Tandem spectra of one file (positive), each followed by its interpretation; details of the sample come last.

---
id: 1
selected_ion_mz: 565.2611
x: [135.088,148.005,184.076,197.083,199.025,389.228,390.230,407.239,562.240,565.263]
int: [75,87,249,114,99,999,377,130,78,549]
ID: Tentative composition C27H42NaO11+. Confidence 0.54. It comes off at 3.9 min.
Assigned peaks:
  m/z 565.263 C27H42NaO11+ precursor
  m/z 389.228 C21H34NaO5+
  m/z 199.025 C8H7O6+

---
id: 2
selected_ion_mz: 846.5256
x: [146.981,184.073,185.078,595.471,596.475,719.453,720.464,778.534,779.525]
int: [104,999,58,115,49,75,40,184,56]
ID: Tentative composition C45H78NNaO10P+. Another ion of the same compound would help confirm this. Confidence 0.86. It comes off at 6.7 min.

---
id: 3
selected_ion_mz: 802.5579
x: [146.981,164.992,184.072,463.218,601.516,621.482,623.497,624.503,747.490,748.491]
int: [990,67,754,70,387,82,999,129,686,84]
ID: Tentative composition C43H81NO10P+. It comes off at 8.6 min.
Assigned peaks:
  m/z 601.516 C39H69O4+

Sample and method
Source given for the study: animalia
MS platform: maXis
Preparation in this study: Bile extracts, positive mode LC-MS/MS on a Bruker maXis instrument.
Material: bile
Method: positive mode LC-MS/MS, maXis
Title: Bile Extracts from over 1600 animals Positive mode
